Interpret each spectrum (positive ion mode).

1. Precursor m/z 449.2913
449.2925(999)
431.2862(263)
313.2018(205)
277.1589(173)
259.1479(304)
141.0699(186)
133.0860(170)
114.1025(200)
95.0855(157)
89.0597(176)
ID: Low-mass fragments fit 141.0699 C11H9+, 133.0860 C6H13O3+, 114.1025 C5H12N3+, 95.0855 C7H11+, 89.0597 C4H9O2+. Often a marker: 133.0860 (polyethylene glycol unit), 89.0597 (polyethylene glycol unit); isomers are possible. It comes off at 6.0 min.

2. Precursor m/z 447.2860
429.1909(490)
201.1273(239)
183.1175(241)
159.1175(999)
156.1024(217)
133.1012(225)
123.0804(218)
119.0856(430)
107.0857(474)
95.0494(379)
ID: Low-mass fragments fit 156.1024 C8H14NO2+, 133.1012 C10H13+, 123.0804 C8H11O+, 119.0856 C9H11+, 107.0857 C8H11+, 95.0494 C6H7O+. It comes off at 5.7 min.

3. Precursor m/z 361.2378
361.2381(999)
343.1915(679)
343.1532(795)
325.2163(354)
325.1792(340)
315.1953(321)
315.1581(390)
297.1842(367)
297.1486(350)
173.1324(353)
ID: Composition C22H33O4+; not identified further. It comes off at 7.2 min.
Annotated peaks: 173.1324: C13H17+ | 297.1842: C20H25O2+ loss of C2H8O2 | 315.1953: C20H27O3+ loss of C2H6O | 325.2163: C22H29O2+ loss of 2 H2O | 361.2381: C22H33O4+ precursor

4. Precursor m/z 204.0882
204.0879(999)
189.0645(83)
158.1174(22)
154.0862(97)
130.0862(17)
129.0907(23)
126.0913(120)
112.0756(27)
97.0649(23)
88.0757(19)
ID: Low-mass fragments fit 154.0862 C8H12NO2+, 130.0862 C6H12NO2+, 129.0907 C7H13O2+, 126.0913 C7H12NO+, 112.0756 C6H10NO+, 97.0649 C6H9O+, 88.0757 C4H10NO+. It comes off at 2.4 min.

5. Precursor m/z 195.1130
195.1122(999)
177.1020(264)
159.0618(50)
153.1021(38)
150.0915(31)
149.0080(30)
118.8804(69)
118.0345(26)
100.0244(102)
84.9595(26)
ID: C10H15N2O2+; most likely C10H14N2O2 as [M+H]+. No structure assigned. It comes off at 0.7 min.
Annotated peaks: 150.0915: C9H12NO+ loss of CH3NO | 153.1021: C8H13N2O+ loss of C2H2O | 177.1020: C10H13N2O+ loss of H2O | 195.1122: C10H15N2O2+ precursor

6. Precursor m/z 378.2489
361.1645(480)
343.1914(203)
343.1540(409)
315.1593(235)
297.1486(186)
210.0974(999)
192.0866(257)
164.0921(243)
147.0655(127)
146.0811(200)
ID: C18H36NO7+; most likely C18H35NO7 as [M+H]+. No structure assigned. It comes off at 7.2 min.

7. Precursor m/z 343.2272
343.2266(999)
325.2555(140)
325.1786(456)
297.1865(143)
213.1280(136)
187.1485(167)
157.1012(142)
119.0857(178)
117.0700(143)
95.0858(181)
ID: Composition C22H31O3+; not identified further. Class: Fatty Acyls. It comes off at 9.6 min.
Annotated peaks: 95.0858: C7H11+ | 117.0700: C9H9+ | 119.0857: C9H11+ | 157.1012: C12H13+ | 187.1485: C14H19+ | 213.1280: C15H17O+ | 343.2266: C22H31O3+ precursor

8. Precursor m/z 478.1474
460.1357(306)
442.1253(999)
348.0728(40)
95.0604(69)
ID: Mass differences fit H2O to 460.1357, 2 H2O to 442.1253. Low-mass fragments fit 95.0604 C5H7N2+. Tentative formulas, best first: C22H20N7O6+, score 0.13. It comes off at 3.2 min.

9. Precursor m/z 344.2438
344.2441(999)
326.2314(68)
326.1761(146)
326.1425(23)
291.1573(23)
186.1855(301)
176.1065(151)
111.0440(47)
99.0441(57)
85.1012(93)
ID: Ion formula probably C18H34NO5+. It comes off at 7.3 min.
Annotated peaks: 85.1012: C6H13+ | 99.0441: C5H7O2+ | 111.0440: C6H7O2+ | 176.1065: C11H14NO+ | 186.1855: C11H24NO+ | 344.2441: C18H34NO5+ precursor

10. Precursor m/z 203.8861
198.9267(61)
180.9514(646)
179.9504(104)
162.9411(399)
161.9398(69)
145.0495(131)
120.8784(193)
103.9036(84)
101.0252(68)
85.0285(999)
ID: Unassigned. It comes off at 0.7 min.

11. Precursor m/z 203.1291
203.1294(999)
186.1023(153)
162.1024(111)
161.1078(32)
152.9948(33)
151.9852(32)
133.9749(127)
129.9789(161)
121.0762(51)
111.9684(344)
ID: Ion formula probably C11H15N4+. It comes off at 13.1 min.

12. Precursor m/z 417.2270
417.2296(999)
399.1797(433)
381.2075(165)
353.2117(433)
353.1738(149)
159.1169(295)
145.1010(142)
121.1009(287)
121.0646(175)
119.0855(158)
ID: C24H33O6+; most likely C24H32O6 as [M+H]+. No structure assigned. It comes off at 7.1 min.
Annotated peaks: 119.0855: C9H11+ | 121.0646: C8H9O+ | 121.1009: C9H13+ | 145.1010: C11H13+ | 159.1169: C12H15+ | 353.1738: C22H25O4+ loss of C2H8O2 | 353.2117: C23H29O3+ loss of CH2O2 + H2O | 381.2075: C24H29O4+ loss of 2 H2O | 417.2296: C24H33O6+ precursor

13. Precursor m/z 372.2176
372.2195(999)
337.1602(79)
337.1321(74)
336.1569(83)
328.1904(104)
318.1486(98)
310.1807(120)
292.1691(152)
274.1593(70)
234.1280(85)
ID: Tentative formulas, best first: C22H30NO4+, score 0.40. It comes off at 4.1 min.

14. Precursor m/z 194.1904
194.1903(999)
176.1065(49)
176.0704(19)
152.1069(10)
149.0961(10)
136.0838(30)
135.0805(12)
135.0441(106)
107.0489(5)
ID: Ion formula probably C13H24N+. It comes off at 4.6 min.

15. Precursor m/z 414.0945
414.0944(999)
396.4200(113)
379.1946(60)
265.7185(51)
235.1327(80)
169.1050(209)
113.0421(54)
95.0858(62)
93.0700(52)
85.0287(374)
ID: Low-mass fragments fit 95.0858 C7H11+, 93.0700 C7H9+, 85.0287 C4H5O2+. It comes off at 10.6 min.

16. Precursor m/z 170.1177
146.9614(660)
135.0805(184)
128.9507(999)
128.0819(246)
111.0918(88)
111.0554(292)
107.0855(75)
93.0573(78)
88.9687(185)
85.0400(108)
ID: Composition C9H16NO2+; not identified further. This ion alone may not settle the call. Much of the strong signal is not assigned to this ion. It comes off at 10.8 min.

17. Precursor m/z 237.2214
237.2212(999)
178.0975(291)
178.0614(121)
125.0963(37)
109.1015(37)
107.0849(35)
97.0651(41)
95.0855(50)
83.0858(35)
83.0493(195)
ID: C16H29O+; most likely C16H28O as [M+H]+. No structure assigned. It comes off at 11.1 min.
Annotated peaks: 83.0493: C5H7O+ | 83.0858: C6H11+ | 95.0855: C7H11+ | 97.0651: C6H9O+ | 107.0849: C8H11+ | 109.1015: C8H13+ | 125.0963: C8H13O+ | 237.2212: C16H29O+ precursor
Possible structures for C16H28O [M+H]+ (probability): Ambroxide, CC1(C)CCCC2(C)C1CCC1(C)OCCC12: 0.17 | other: 0.83

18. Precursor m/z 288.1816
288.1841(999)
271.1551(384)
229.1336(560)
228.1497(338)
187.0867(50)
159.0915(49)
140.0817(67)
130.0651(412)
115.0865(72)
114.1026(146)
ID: Mass differences fit NH3 to 271.1551. Tentative formulas, best first: C15H22N5O+, score 0.83. The first would be C15H21N5O as [M+H]+. Under C15H22N5O+: assigned ions: 271.1551 C15H19N4O+, 229.1336 C14H17N2O+, 228.1497 C14H18N3+, 187.0867 C11H11N2O+, 159.0915 C10H11N2+, 140.0817 C6H10N3O+, 130.0651 C9H8N+, 115.0865 C5H11N2O+, 114.1026 C5H12N3+. It comes off at 3.9 min.

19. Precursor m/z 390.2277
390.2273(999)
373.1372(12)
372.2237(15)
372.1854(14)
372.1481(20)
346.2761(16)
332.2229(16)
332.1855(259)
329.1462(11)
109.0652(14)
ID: Ion formula probably C22H32NO5+. This scan alone may not settle the call. It comes off at 3.7 min.
Annotated peaks: 109.0652: C7H9O+ | 332.1855: C19H26NO4+ loss of C3H6O | 332.2229: C20H30NO3+ loss of C2H2O2 | 390.2273: C22H32NO5+ precursor

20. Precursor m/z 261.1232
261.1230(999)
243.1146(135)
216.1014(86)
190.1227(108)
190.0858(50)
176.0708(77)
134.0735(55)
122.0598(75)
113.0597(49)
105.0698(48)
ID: C14H17N2O3+; most likely C14H16N2O3 as [M+H]+. No structure assigned. It comes off at 3.9 min.
Annotated peaks: 105.0698: C8H9+ | 113.0597: C6H9O2+ | 122.0598: C7H8NO+ | 134.0735: C9H10O+• | 176.0708: C10H10NO2+ loss of C4H7NO | 190.0858: C11H12NO2+ loss of C3H5NO | 190.1227: C12H16NO+ loss of C2HNO2 | 216.1014: C13H14NO2+ loss of CH3NO | 261.1230: C14H17N2O3+ precursor
Possible structures for C14H16N2O3 [M+H]+ (probability): Phetharbital, CCC1(CC)C(=O)NC(=O)N(c2ccccc2)C1=O: 0.16 | N-[4-(3-ethyl-2,6-dioxopiperidin-3-yl)phenyl]formamide, CCC1(c2ccc(NC=O)cc2)CCC(=O)NC1=O: 0.07 | cyclo(-L-Phe-D-6-Hyp), O=C1C(Cc2ccccc2)N=C(O)C2(O)CCCN12: 0.03 | other: 0.74

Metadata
Source given for the study: environmental samples
Acquired on: Q Exactive
Material: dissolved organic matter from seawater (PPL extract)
Extract: solid phase extraction (PPL), methanol
Method: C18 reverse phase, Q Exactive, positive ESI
Data set: Lab ETNP 2017 and 2018
